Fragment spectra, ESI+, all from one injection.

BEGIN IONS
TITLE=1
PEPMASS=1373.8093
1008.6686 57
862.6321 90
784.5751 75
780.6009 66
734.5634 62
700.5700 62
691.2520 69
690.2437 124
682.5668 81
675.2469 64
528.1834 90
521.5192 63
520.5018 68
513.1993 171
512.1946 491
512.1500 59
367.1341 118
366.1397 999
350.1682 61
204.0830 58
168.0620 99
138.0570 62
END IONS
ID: Main product ions: 512.1946 C20H34NO14+, 367.1341 C13H23N2O10+, 366.1397 C14H24NO10+. Best ion formula, uncertain: C66H121N2O27+. Likely class: Sphingolipids. (p = 0.71). RT = 8.6 min.
Candidates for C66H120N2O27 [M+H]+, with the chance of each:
- Fuc-GA1 d20:1/14:0, CCCCCCCCCCCCCCCC=CC(O)C(COC1OC(CO)C(OC2OC(CO)C(OC3OC(CO)C(O)C(OC4OC(CO)C(O)C(O)C4OC4OC(C)C(O)C(O)C4O)C3NC(C)=O)C(O)C2O)C(O)C1O)NC(=O)CCCCCCCCCCCCC (0.04)
- CCCCCCCCCCCCCC=CC(O)C(COC1OC(CO)C(OC2OC(CO)C(OC3OC(CO)C(O)C(OC4OC(CO)C(O)C(O)C4OC4OC(C)C(O)C(O)C4O)C3NC(C)=O)C(O)C2O)C(O)C1O)NC(=O)CCCCCCCCCCCCCCC (0.04)
- Fuc-GA1 d18:0/16:1, CCCCCCCCCC=CCCCCC(=O)NC(COC1OC(CO)C(OC2OC(CO)C(OC3OC(CO)C(O)C(OC4OC(CO)C(O)C(O)C4OC4OC(C)C(O)C(O)C4O)C3NC(C)=O)C(O)C2O)C(O)C1O)C(O)CCCCCCCCCCCCCCC (0.04)
- CCCCCCCCCCCCCC=CC(O)C(COC1OC(CO)C(OC2OC(CO)C(O)C(OC3OC(CO)C(OC4OC(CO)C(O)C(O)C4OC4OC(C)C(O)C(O)C4O)C(O)C3NC(C)=O)C2O)C(O)C1O)NC(=O)CCCCCCCCCCCCCCC (0.03)
- Fuc-GA1 d20:0/14:1, CCCCC=CCCCCCCCC(=O)NC(COC1OC(CO)C(OC2OC(CO)C(OC3OC(CO)C(O)C(OC4OC(CO)C(O)C(O)C4OC4OC(C)C(O)C(O)C4O)C3NC(C)=O)C(O)C2O)C(O)C1O)C(O)CCCCCCCCCCCCCCCCC (0.03)
- none of these (0.82)

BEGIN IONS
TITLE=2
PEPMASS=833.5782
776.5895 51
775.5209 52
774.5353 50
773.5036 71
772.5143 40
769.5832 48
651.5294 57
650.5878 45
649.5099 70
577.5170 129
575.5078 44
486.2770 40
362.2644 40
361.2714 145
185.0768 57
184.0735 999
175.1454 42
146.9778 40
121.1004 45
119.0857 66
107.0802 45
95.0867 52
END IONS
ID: Peaks explained: 577.5170 C37H69O4+, 361.2714 C23H37O3+, 119.0857 C9H11+. Best ion formula, uncertain: C47H82N2O8P+. RT = 8.7 min

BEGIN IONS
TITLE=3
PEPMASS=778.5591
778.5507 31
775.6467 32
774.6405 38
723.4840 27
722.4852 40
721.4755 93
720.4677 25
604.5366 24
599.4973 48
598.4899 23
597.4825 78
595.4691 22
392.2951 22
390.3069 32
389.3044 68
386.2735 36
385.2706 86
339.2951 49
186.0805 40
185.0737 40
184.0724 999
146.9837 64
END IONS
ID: Best ion formula, uncertain: C41H81NO10P+. The call may need more than this one scan. (p = 0.57). RT = 8.8 min

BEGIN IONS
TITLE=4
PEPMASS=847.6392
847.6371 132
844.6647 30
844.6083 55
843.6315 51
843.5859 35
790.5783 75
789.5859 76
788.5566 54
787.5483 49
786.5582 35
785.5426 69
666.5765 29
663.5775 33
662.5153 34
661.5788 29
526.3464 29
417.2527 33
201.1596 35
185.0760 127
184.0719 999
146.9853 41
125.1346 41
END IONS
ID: Tentatively the lipid PC O-42:7 (C50H88NO7P, [M+H]+). What was isolated is the M+1 isotope of that ion. (p = 0.58). RT = 9.9 min

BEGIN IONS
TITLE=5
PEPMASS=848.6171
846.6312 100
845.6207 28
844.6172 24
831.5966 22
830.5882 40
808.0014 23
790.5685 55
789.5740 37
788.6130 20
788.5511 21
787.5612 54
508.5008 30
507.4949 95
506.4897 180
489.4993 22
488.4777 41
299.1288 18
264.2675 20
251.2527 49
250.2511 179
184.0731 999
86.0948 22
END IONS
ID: Best ion formula, uncertain: C49H87NO8P+. This scan alone may not settle the call. (p = 0.73). RT = 10.1 min

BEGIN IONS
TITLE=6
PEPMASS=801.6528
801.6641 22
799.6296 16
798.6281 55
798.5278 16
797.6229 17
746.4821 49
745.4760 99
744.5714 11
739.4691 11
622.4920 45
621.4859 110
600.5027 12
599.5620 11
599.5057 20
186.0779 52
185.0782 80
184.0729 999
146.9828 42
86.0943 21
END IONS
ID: Probably PC O-38:2, C46H90NO7P, as [M+H]+. What was isolated is the M+1 isotope of that ion. (p = 0.72). RT = 10.4 min

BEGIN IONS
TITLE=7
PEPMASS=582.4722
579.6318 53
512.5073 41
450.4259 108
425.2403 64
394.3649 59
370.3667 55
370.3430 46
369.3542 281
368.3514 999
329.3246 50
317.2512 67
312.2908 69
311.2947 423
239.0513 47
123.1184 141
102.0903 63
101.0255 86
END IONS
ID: Formula candidates: C34H64NO6+ (50% of fragment height). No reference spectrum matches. RT = 10.6 min

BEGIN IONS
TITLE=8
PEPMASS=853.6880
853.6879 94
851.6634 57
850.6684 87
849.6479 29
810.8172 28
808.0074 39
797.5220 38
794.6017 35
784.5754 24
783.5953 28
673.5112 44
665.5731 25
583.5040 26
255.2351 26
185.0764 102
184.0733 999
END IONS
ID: Tentatively the lipid PC O-42:4 (C50H94NO7P, [M+H]+). What was isolated is the M+1 isotope of that ion. (p = 0.52). RT = 10.6 min

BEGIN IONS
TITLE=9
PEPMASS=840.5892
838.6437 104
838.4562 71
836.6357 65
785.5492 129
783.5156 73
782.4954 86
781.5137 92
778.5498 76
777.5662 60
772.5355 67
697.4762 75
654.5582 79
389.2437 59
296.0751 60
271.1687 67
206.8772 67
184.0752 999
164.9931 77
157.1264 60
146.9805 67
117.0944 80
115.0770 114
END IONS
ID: Fragment formulas: 781.5137 C47H74O7P+, 778.5498 C48H77NO5P+, 271.1687 C18H23O2+. Tentatively the lipid PC 42:8 (C50H84NO8P, [M+H-H2O]+). (p = 0.58). RT = 10.8 min

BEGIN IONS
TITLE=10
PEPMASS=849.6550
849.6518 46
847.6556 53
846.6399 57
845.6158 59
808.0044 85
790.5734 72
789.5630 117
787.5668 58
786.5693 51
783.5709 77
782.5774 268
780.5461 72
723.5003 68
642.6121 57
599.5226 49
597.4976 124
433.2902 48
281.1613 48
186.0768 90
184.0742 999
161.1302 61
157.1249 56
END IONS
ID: Ion formula C50H91NO7P+; adduct and structure open. What was isolated is the M+1 isotope of that ion. RT = 10.8 min

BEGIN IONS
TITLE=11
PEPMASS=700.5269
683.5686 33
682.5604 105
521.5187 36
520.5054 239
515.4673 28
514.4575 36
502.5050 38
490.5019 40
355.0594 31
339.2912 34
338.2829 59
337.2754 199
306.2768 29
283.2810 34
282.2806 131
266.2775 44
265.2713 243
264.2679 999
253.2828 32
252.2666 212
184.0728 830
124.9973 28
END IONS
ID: Best ion formula, uncertain: C39H75NO7P+. (p = 0.63). RT = 10.9 min

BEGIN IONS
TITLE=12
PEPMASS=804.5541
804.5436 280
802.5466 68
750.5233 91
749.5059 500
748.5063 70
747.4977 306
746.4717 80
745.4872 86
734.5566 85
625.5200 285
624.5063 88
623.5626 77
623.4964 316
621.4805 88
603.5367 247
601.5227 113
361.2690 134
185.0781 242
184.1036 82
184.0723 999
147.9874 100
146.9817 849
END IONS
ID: Likely formula C46H78NO8P ([M+H]+, ion C46H79NO8P+). Likely class: Glycerophospholipids. This scan alone may not settle the call. (p = 0.75). RT = 11.0 min

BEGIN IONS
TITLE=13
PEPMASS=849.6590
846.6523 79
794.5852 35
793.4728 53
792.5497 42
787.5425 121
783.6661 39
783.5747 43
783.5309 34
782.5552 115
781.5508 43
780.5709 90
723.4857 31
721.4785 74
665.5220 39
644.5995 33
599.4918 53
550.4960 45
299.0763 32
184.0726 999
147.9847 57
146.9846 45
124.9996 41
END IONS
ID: Tentatively the lipid PC O-42:6 (C50H90NO7P, [M+H]+). What was isolated is the M+1 isotope of that ion. (p = 0.69). RT = 11.3 min

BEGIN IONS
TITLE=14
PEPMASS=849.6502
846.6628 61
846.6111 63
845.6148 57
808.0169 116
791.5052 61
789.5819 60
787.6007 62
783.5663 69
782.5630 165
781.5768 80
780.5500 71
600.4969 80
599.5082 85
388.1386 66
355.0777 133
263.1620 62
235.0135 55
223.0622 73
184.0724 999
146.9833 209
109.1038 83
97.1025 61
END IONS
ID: Tentatively the lipid PC O-42:6 (C50H90NO7P, [M+H]+). What was isolated is the M+1 isotope of that ion. (p = 0.65). RT = 11.4 min

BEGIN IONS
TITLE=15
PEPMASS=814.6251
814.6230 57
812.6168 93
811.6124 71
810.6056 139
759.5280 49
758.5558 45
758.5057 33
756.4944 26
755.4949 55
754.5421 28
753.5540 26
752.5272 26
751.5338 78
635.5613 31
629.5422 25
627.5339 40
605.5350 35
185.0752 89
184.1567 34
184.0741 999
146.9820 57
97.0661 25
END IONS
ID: Best ion formula, uncertain: C46H87NO8P+. What was isolated is the M+2 isotope of that ion. RT = 11.5 min

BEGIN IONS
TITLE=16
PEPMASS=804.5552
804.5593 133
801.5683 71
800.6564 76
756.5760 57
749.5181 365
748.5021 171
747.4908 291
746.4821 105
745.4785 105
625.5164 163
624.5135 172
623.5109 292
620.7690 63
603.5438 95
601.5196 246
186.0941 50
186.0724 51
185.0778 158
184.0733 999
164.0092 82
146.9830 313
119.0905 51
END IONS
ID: Mass differences fit C3H9N to 745.4785. Probably PC 38:7, C46H78NO8P, as [M+H]+. This scan alone may not settle the call. (p = 0.75). RT = 11.5 min

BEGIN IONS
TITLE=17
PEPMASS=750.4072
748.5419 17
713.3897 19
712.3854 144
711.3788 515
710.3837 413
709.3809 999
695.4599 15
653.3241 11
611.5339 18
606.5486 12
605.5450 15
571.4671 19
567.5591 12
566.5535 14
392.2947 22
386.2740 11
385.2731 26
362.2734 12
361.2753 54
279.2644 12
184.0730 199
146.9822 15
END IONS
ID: Formula candidates: C39H60NO13+ (72% of fragment height). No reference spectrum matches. RT = 11.6 min

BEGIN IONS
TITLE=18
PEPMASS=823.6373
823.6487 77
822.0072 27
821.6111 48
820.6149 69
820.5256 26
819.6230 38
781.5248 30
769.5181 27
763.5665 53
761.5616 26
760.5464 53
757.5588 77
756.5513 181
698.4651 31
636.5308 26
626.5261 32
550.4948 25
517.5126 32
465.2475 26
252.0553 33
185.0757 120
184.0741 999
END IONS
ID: Best ion formula, uncertain: C48H89NO7P+. What was isolated is the M+1 isotope of that ion. RT = 11.9 min

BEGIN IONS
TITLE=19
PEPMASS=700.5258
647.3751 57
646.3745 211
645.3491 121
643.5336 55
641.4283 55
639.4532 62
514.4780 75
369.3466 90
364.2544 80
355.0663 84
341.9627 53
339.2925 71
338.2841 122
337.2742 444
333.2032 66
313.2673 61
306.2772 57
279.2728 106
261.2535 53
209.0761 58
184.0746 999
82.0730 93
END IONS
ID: Fragments: 338.2841 C24H36N+, 337.2742 C21H37O3+, 306.2772 C20H36NO+. Likely formula C39H74NO7P ([M+H]+, ion C39H75NO7P+). Likely class: Glycerophospholipids. (p = 0.79). RT = 12.0 min

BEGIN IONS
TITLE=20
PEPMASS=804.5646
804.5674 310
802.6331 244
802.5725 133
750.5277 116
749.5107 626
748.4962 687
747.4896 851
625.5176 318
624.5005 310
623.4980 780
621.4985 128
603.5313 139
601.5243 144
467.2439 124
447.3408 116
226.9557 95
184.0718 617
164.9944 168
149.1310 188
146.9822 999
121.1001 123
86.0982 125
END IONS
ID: By mass alone: 121.1001 C9H13+. Formula: undetermined. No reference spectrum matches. RT = 12.2 min

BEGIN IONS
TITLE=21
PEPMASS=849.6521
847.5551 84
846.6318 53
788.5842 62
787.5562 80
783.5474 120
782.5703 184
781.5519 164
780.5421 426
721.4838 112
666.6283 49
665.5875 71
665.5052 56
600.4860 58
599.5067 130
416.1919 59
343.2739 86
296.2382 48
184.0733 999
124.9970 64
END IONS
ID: Best ion formula, uncertain: C50H91NO7P+. What was isolated is the M+1 isotope of that ion. RT = 12.4 min

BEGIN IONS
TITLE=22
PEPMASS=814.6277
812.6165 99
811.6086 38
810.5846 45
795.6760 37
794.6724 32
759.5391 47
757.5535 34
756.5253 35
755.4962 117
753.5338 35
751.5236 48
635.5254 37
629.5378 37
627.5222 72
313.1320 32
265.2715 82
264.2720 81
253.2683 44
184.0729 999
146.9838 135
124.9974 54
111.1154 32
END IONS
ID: Likely formula C46H88NO8P ([M+H]+, ion C46H89NO8P+). Likely class: Glycerophospholipids. (p = 0.85). RT = 12.8 min

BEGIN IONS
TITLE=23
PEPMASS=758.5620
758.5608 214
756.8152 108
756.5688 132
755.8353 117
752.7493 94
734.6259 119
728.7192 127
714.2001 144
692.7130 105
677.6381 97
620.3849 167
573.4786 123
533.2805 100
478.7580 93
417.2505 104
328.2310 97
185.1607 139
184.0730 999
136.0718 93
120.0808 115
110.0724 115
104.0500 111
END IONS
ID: By mass alone: 120.0808 C8H10N+. Formula: undetermined. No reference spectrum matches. RT = 13.6 min

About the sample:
Source: Homo sapiens
Instrument: maXis
Study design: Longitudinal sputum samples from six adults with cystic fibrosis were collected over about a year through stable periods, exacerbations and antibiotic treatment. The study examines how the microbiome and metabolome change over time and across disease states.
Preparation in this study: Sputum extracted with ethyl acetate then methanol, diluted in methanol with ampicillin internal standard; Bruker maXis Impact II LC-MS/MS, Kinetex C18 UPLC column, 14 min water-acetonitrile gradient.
Extract: ethyl acetate and methanol
Clinical group: cystic fibrosis
Method: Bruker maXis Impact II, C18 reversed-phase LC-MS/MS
Material: sputum
Study: Longitudinal CF Sputum Samples
